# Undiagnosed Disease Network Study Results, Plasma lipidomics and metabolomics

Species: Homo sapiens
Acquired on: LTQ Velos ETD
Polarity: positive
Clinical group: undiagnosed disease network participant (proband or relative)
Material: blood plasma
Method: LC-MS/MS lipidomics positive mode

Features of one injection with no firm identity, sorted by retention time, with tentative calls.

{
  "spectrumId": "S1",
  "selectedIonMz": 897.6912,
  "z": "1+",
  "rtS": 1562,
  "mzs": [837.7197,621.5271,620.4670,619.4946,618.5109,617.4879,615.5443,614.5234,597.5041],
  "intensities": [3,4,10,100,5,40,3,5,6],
  "annotation": ["","","","C38H67O6+","","C40H66NaO3+","","",""]
}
Likely formula C57H94O6 ([M+Na]+, ion C57H94NaO6+). This scan alone may not settle the call. Confidence 0.89.

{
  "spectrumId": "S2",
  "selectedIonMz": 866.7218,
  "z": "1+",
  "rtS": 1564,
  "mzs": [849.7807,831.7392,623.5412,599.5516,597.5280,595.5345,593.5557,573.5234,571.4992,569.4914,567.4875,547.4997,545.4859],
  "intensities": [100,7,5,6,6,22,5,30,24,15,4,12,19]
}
Best ion formula, uncertain: C55H96NO6+. Some main peaks are unassigned, so the spectrum may be mixed.

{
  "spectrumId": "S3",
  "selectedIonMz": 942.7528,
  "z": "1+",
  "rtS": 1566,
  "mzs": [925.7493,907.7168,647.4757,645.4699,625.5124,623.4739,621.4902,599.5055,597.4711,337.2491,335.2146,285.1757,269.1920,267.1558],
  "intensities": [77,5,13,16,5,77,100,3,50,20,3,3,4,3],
  "annotation": ["C61H99NO5+•","C61H95O5+ (H2O + NH3 lost)","","","","","C44H63NO+•","","","","","","",""]
}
Composition C61H100NO6+; not identified further. Likely class: Glycerolipids. This scan alone may not settle the call. Confidence 0.94.

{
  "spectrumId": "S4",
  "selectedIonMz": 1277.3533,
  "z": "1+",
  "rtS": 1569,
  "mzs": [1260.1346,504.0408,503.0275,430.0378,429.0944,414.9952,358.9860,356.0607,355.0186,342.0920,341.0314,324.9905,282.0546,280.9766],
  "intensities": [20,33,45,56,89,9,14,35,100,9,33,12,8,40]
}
Likely siloxane background ion. This scan alone may not settle the call. Confidence 0.93.

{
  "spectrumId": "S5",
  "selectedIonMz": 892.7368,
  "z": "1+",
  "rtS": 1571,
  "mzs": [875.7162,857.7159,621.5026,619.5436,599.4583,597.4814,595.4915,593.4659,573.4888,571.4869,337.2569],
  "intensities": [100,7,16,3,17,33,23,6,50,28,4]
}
Composition C57H98NO6+; not identified further.

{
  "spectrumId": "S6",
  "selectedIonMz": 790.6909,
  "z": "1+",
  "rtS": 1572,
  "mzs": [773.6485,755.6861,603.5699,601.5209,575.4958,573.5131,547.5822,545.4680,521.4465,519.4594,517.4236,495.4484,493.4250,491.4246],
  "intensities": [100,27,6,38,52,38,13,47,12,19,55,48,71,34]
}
Composition C49H92NO6+; not identified further.

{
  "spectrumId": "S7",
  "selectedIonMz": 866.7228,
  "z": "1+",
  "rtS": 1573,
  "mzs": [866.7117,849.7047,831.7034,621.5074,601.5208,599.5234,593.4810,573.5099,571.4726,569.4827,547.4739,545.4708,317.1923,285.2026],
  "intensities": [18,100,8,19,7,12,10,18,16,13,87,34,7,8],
  "annotation": ["","","","C38H69O6+","","C36H71O6+","","C34H69O6+","C37H63O4+","","","C39H61O+","",""]
}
Composition C55H96NO6+; not identified further. Likely class: Glycerolipids. Confidence 0.91.

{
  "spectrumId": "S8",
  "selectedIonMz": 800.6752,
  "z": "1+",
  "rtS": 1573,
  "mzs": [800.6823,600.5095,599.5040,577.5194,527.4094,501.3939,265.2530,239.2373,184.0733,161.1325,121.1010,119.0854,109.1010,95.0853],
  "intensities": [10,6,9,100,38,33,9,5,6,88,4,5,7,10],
  "annotation": ["C50H90NO6+ precursor","","C39H67O4+","C37H69O4+","C34H55O4+","C32H53O4+","C18H33O+","C16H31O+","","C12H17+","C9H13+","C9H11+","C8H13+","C7H11+"]
}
Best ion formula, uncertain: C50H90NO6+.

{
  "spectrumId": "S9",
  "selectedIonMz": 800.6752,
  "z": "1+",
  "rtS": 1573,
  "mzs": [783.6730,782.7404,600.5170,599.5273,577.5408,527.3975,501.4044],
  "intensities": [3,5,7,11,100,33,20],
  "annotation": ["","","C35H70NO6+","C39H69NO3+•","","C33H53NO4+•",""]
}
Best ion formula, uncertain: C50H90NO6+. This scan alone may not settle the call. Confidence 0.84.

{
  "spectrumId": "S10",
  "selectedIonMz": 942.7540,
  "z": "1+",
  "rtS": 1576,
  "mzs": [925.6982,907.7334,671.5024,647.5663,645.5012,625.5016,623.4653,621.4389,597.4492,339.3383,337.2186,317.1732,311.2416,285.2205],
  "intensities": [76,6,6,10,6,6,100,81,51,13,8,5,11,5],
  "annotation": ["","","C45H67O4+","","","","C40H63O5+","C39H59NO5+•","C38H61O5+","","","","","C20H29O+"]
}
Best ion formula, uncertain: C61H100NO6+. Confidence 0.80.

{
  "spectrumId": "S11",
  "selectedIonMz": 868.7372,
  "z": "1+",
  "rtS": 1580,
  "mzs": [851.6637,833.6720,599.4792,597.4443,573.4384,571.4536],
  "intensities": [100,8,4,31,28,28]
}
Best ion formula, uncertain: C55H98NO6+. This scan alone may not settle the call. Some main peaks are unassigned, so the spectrum may be mixed.

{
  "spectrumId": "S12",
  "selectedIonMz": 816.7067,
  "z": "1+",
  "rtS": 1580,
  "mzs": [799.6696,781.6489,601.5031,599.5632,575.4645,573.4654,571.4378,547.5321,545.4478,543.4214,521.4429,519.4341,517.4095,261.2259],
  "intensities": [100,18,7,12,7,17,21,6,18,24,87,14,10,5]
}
Composition C51H94NO6+; not identified further.

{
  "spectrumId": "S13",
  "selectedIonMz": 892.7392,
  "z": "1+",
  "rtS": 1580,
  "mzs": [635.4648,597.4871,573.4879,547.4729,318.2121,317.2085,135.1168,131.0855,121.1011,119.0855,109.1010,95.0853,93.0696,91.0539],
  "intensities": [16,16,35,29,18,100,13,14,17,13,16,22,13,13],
  "annotation": ["C41H63O5+","C39H65O4+","C37H65O4+","C35H63O4+","","","C10H15+","C10H11+","C9H13+","C9H11+","C8H13+","C7H11+","C7H9+","C7H7+"]
}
Composition C57H98NO6+; not identified further. Confidence 1.00.

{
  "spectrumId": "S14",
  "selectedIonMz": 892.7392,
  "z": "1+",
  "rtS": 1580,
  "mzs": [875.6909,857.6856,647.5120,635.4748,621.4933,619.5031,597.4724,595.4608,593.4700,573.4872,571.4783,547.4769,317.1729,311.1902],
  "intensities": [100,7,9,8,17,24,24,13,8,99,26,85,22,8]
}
Best ion formula, uncertain: C57H98NO6+.

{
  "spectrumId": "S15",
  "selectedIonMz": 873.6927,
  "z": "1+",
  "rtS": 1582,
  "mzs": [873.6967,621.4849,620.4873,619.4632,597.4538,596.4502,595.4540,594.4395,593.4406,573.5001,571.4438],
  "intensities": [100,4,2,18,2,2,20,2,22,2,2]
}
Best ion formula, uncertain: C55H94NaO6+. This scan alone may not settle the call.
